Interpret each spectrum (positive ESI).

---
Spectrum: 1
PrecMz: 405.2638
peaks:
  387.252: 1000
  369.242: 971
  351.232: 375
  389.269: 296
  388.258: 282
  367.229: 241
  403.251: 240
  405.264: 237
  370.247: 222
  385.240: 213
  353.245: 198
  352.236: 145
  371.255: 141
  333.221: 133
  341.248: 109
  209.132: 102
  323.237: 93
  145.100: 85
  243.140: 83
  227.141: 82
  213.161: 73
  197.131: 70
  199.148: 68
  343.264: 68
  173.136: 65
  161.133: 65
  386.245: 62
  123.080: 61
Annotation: C24H37O5+; most likely C24H36O5 as [M+H]+. No structure assigned. Observed at 4.2 min.
Assigned peaks: 123.080: C8H11O+; 145.100: C11H13+; 161.133: C12H17+; 197.131: C15H17+; 199.148: C15H19+; 209.132: C16H17+; 323.237: C23H31O+ loss of CH6O4; 333.221: C24H29O+ loss of H8O4; 341.248: C23H33O2+ loss of CH2O2 + H2O; 343.264: C23H35O2+ loss of CH2O3; 351.232: C24H31O2+ loss of 3 H2O; 369.242: C24H33O3+ loss of 2 H2O; 387.252: C24H35O4+ loss of H2O; 405.264: C24H37O5+ (precursor)
Ranked candidates for C24H36O5 [M+H]+: 3alpha-Hydroxy-1,7-dioxo-5beta-cholan-24-oic Acid, CC(CCC(=O)O)C1CCC2C3C(=O)CC4CC(O)CC(=O)C4(C)C3CCC12C: 0.05; CC(CCC(=O)O)C1CCC2C3C(=O)C(O)C4CC(=O)CCC4(C)C3CCC12C: 0.05; not listed: 0.90

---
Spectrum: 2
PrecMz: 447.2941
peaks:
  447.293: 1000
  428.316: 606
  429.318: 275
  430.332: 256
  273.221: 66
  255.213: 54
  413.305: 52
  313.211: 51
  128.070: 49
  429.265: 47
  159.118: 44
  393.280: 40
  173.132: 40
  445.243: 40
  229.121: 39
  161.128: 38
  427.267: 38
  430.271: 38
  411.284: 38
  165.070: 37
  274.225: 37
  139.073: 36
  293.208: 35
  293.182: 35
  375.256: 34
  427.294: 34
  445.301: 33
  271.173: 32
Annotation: By mass alone: 173.132 C13H17+, 161.128 C7H17N2O2+, 128.070 C6H10NO2+. Observed at 4.2 min.

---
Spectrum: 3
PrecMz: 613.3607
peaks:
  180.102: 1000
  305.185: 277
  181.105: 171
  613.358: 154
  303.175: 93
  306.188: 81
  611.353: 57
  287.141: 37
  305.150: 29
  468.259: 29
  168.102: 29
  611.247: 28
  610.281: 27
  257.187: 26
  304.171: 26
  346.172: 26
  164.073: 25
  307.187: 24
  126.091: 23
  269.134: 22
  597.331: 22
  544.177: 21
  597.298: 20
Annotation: Best ion formula, uncertain: C33H49N4O7+. Observed at 4.2 min.
Assigned peaks: 180.102: C10H14NO2+; 303.175: C22H23O+; 305.185: C17H25N2O3+; 613.358: C33H49N4O7+ (precursor)

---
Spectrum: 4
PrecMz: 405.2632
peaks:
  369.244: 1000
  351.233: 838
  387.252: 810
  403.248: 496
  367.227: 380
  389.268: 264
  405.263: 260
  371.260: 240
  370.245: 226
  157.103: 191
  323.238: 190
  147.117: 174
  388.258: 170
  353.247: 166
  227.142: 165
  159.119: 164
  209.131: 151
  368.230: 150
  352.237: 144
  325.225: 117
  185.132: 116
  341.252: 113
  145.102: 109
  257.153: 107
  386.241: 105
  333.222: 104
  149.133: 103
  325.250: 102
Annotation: C24H37O5+; most likely C24H36O5 as [M+H]+. No structure assigned. Observed at 4.2 min.

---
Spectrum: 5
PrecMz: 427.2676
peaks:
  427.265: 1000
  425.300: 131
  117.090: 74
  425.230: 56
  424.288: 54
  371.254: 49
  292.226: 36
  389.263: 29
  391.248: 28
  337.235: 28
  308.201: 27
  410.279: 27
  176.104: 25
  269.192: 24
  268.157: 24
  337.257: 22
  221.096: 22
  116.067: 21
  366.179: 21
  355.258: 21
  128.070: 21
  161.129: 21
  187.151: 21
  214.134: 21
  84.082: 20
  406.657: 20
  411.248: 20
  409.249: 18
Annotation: By mass alone: 128.070 C6H10NO2+. Observed at 4.2 min.

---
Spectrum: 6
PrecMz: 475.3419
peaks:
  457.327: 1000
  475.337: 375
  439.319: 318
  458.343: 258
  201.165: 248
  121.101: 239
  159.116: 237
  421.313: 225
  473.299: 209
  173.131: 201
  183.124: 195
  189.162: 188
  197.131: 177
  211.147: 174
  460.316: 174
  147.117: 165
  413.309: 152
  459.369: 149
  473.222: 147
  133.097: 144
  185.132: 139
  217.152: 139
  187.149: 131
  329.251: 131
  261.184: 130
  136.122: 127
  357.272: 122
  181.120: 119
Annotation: Best ion formula, uncertain: C29H47O5+. Observed at 4.2 min.

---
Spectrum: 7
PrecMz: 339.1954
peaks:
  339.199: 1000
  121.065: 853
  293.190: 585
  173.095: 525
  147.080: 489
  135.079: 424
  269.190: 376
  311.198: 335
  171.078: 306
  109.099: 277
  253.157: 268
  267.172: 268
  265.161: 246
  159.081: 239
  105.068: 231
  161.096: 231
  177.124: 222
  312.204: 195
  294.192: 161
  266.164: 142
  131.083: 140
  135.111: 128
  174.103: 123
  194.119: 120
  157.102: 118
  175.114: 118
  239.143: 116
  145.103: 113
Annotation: Mass differences fit CH2O2 to 293.190. By mass alone: 121.065 C8H9O+. Observed at 4.2 min.

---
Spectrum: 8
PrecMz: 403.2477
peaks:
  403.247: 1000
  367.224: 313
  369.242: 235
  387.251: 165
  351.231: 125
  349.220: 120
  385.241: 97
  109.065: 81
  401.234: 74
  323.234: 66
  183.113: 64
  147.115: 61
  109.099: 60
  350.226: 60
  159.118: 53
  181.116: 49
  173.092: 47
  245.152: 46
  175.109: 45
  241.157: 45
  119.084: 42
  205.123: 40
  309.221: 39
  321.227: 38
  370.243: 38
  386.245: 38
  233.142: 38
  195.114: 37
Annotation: Composition C24H35O5+; not identified further. Observed at 4.2 min.

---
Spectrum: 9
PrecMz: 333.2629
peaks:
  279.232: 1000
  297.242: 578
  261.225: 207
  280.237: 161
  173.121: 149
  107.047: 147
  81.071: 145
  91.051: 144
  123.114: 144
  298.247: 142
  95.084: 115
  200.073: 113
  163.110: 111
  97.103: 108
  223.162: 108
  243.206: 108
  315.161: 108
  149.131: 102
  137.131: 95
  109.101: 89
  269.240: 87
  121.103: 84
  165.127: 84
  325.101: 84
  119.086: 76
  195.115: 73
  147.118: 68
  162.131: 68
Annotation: Best ion formula, uncertain: C18H37O5+. Observed at 4.2 min.

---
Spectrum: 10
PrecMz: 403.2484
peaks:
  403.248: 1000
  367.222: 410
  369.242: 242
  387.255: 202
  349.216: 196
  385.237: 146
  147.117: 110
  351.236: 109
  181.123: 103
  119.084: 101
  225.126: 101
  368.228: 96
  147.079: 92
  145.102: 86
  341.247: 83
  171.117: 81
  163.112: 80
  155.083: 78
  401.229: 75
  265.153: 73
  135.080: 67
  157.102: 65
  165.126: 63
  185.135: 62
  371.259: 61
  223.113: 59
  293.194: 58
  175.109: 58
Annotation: Best ion formula, uncertain: C24H35O5+. Observed at 4.2 min.

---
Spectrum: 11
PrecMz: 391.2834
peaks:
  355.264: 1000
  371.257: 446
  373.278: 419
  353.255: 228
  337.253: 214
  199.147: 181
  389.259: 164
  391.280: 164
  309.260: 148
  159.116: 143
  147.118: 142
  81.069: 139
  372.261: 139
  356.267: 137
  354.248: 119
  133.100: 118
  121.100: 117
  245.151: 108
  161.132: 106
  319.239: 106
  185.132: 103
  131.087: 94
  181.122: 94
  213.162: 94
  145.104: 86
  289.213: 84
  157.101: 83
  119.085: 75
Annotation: Composition C24H39O4+; not identified further. This scan alone may not settle the call. Observed at 4.2 min.

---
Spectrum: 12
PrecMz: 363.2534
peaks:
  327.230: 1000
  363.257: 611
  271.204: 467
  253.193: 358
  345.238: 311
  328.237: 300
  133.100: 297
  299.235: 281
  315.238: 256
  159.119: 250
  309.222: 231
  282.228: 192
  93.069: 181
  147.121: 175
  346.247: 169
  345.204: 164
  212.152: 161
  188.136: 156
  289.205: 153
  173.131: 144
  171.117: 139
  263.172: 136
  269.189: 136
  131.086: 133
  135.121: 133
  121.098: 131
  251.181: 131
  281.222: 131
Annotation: Mass differences fit 3 H2O to 309.222. By mass alone: 173.131 C13H17+, 131.086 C10H11+. Observed at 4.2 min.

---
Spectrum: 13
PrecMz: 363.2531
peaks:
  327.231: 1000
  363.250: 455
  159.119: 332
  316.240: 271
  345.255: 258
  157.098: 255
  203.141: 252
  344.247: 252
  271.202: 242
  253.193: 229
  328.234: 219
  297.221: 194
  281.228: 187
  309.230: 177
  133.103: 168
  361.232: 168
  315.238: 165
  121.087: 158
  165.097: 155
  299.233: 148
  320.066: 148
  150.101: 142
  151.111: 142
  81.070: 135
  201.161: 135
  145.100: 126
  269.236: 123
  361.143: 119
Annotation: Composition C22H35O4+; not identified further. Observed at 4.2 min.

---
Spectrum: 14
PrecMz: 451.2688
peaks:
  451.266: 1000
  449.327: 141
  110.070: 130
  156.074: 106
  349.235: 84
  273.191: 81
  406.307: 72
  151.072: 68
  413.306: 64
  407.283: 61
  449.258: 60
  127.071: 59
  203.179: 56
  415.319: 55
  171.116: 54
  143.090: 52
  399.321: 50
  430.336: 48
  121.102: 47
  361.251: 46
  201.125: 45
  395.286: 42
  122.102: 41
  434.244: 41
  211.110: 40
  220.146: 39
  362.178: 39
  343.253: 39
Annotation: By mass alone: 171.116 C13H15+, 110.070 C5H8N3+. Possible markers: 110.070 (histidine immonium). Observed at 4.3 min.

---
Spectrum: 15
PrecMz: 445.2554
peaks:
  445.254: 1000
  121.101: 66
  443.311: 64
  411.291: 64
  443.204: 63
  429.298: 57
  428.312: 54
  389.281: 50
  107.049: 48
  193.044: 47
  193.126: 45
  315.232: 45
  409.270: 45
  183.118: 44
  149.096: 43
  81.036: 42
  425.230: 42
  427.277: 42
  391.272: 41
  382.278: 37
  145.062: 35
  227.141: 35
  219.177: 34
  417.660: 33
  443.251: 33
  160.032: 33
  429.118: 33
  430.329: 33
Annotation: Best ion formula, uncertain: C24H38NaO6+. Observed at 4.3 min.

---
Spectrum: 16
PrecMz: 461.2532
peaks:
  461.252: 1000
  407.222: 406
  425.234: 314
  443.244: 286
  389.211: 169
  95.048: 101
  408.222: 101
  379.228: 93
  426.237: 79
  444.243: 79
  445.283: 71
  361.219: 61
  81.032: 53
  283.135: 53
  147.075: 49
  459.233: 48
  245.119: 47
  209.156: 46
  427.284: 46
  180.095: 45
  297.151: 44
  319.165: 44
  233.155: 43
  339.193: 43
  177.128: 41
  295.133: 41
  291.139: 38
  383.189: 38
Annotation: Composition C26H37O7+; not identified further. This scan alone may not settle the call. Observed at 4.3 min.

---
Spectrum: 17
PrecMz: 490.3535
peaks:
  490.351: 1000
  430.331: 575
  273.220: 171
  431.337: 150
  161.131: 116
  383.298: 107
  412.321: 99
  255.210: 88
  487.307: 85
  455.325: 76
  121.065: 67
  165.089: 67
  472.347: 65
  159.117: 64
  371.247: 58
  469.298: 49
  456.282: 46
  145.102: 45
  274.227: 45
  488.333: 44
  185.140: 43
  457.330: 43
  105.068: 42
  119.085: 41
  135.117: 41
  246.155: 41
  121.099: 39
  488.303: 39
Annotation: Best ion formula, uncertain: C29H48NO5+. Observed at 4.3 min.
Assigned peaks: 119.085: C9H11+; 121.065: C8H9O+; 135.117: C10H15+; 159.117: C12H15+; 161.131: C12H17+; 255.210: C19H27+; 273.220: C19H29O+; 412.321: C27H42NO2+ loss of C2H6O3; 430.331: C27H44NO3+ loss of C2H4O2; 490.351: C29H48NO5+ (precursor)

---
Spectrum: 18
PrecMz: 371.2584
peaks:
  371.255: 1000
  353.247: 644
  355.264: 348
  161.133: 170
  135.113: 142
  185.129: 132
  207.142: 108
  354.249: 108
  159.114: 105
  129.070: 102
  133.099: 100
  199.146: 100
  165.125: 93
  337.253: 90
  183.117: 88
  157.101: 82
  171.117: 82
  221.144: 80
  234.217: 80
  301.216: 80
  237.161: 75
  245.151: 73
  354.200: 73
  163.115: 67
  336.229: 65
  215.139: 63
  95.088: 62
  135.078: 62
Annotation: Composition C24H35O3+; not identified further. May be an in-source fragment. Observed at 4.3 min.

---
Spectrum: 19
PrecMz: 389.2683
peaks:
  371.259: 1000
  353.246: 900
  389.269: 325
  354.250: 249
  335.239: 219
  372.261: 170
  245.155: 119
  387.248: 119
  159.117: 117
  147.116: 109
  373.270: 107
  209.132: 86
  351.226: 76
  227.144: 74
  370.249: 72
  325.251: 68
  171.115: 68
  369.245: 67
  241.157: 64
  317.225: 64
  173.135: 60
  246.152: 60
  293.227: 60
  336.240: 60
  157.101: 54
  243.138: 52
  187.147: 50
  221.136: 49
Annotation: Composition C24H37O4+; not identified further. This scan alone may not settle the call. Observed at 4.3 min.

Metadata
Sample origin: Homo sapiens
Mass spectrometer: maXis impact HD
Run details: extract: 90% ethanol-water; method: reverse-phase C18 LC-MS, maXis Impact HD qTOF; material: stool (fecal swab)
Study: American Gut Phase 1 - Metabolomics
